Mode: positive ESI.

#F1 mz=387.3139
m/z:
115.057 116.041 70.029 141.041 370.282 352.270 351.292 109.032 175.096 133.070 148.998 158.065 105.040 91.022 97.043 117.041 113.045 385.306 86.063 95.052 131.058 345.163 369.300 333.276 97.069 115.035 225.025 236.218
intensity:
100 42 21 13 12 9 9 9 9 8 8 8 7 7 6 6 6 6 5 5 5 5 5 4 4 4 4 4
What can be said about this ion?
Precursor loses NH3 to 370.282. By mass alone: 70.029 C3H4NO+. Retention 4.2 min.

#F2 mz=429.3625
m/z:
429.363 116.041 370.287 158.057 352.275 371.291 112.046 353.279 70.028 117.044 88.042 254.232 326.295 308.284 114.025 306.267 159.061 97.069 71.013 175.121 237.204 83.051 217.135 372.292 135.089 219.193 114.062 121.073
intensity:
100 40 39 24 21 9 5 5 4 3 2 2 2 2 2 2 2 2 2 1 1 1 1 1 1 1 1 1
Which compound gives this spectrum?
Precursor loses C3H9N to 370.287. By mass alone: 70.028 C3H4NO+. Retention 4.3 min.

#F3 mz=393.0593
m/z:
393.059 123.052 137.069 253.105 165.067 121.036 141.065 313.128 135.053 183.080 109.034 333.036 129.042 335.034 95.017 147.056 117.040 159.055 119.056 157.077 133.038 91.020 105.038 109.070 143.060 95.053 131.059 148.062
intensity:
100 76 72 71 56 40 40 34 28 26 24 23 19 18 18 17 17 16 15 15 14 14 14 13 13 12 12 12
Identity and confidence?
Precursor loses C2H4O2 to 333.036. Retention 4.4 min.

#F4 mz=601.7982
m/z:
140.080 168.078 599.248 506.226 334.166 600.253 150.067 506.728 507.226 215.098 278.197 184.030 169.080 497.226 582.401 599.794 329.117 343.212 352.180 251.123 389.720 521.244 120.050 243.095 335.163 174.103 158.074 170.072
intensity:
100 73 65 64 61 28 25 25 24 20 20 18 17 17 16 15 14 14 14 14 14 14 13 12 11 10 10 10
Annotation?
Unknown. Retention 4.4 min.

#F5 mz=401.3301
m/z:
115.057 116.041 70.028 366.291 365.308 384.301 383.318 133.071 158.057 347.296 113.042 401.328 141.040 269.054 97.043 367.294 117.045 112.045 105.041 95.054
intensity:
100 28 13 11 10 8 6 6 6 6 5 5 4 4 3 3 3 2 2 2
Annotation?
Precursor loses H2O + NH3 to 366.291. By mass alone: 70.028 C3H4NO+. Retention 4.5 min.

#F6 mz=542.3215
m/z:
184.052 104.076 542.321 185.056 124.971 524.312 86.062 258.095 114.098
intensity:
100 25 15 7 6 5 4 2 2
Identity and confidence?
Tentative formulas, best first: C26H50NNaO7P+, score 0.51. If right, neutral C26H50NO7P, [M+Na]+. Retention 4.5 min.

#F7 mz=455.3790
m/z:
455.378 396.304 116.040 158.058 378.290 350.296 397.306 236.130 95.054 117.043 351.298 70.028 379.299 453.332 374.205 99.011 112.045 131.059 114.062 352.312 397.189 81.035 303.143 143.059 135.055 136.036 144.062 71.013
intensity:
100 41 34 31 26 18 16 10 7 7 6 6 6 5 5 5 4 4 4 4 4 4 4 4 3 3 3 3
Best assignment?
Precursor loses C3H9N to 396.304. By mass alone: 71.013 C3H3O2+, 70.028 C3H4NO+. Retention 4.7 min.

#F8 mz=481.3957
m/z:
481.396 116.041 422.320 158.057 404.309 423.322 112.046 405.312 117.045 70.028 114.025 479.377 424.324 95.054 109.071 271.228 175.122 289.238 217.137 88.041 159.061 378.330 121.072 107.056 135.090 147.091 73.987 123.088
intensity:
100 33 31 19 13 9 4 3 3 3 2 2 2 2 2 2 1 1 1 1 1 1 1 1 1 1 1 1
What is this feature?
Precursor loses C3H9N to 422.320. By mass alone: 70.028 C3H4NO+. Retention 4.8 min.

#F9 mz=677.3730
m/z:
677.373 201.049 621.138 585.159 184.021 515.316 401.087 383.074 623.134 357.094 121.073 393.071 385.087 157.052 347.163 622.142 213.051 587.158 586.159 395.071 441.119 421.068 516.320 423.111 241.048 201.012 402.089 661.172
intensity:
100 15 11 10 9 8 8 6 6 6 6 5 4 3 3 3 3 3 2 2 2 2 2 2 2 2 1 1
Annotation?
Precursor loses C6H10O5 to 515.316. Retention 4.8 min.

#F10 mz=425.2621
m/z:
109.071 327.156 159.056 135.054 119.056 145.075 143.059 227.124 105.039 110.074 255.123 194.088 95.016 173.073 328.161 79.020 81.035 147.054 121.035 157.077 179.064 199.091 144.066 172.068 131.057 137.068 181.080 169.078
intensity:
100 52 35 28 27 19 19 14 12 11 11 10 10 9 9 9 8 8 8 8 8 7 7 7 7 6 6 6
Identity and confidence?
By mass alone: 144.066 C6H10NO3+, 81.035 C5H5O+. Retention 4.8 min.

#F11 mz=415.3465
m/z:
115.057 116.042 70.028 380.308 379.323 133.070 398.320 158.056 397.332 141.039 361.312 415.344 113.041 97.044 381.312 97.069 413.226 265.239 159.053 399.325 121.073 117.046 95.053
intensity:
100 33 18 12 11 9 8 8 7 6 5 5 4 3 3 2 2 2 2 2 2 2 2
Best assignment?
Precursor loses H2O + NH3 to 380.308, 2 H2O to 379.323. By mass alone: 70.028 C3H4NO+. Retention 4.9 min.

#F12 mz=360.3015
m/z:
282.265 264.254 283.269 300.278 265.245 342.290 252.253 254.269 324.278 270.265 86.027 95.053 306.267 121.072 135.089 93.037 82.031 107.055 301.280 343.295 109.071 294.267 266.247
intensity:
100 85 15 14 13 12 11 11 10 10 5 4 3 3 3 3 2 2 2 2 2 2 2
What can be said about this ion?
Tentative formulas, best first: C22H38N3O+, score 0.16. Precursor loses 2 H2O to 324.278, C2H4O2 to 300.278. Retention 5.2 min.

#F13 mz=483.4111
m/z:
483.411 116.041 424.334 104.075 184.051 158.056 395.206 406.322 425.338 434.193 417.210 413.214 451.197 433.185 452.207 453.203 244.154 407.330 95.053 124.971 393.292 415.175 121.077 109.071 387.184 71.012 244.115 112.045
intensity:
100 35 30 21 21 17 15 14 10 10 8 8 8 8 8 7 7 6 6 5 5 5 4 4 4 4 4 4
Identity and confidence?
Precursor loses C3H9N to 424.334. By mass alone: 71.012 C3H3O2+. Retention 5.3 min.

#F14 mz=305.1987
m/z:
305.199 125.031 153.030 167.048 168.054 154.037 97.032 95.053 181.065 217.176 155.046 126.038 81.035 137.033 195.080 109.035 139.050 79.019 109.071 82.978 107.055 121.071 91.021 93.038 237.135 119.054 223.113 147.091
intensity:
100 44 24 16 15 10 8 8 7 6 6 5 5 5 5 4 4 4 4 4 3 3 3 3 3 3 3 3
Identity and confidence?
By mass alone: 81.035 C5H5O+, 79.019 C5H3O+. Retention 5.4 min.

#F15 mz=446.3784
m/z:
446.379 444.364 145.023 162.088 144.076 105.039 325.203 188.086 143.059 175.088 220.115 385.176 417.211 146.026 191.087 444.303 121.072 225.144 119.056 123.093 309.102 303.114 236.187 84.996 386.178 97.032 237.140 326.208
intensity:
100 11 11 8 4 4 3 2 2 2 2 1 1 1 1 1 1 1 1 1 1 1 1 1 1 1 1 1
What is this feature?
By mass alone: 144.076 C5H10N3O2+. Retention 5.4 min.

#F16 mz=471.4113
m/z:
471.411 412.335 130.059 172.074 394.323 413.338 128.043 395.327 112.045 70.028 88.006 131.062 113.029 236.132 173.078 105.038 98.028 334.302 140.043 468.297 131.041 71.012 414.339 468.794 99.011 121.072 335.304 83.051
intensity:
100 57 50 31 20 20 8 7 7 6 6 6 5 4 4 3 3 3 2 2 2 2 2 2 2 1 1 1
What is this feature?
Precursor loses C3H9N to 412.335. By mass alone: 70.028 C3H4NO+. Retention 5.4 min.

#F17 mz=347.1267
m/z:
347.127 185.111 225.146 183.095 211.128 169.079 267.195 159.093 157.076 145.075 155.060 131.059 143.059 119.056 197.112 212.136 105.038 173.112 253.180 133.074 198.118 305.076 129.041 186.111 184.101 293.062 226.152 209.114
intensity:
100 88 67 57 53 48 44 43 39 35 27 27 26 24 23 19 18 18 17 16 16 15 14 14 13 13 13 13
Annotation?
Precursor loses C3H6 to 305.076. Retention 5.5 min.

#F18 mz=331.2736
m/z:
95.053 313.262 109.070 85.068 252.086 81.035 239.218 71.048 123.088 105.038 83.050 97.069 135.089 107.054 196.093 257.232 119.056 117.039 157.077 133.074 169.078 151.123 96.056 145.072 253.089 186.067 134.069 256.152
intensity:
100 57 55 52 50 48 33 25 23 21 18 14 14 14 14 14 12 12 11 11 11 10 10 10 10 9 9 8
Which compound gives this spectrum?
By mass alone: 151.123 C9H15N2+, 83.050 C5H7O+. Retention 5.5 min.

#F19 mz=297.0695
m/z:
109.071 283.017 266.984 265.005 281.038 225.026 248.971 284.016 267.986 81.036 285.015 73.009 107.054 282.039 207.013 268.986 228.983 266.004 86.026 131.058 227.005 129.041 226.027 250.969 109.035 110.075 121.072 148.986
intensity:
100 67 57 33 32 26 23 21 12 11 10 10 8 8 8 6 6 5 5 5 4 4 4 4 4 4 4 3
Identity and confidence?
Likely metal adduct ion. Estimated probability 0.70. Retention 5.6 min.

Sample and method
Organism or sample type: Rivulariaceae (cyanobacteria)
Instrument: maXis
Method: C18 reversed phase LC-MS/MS, maXis Q-TOF, ESI
Data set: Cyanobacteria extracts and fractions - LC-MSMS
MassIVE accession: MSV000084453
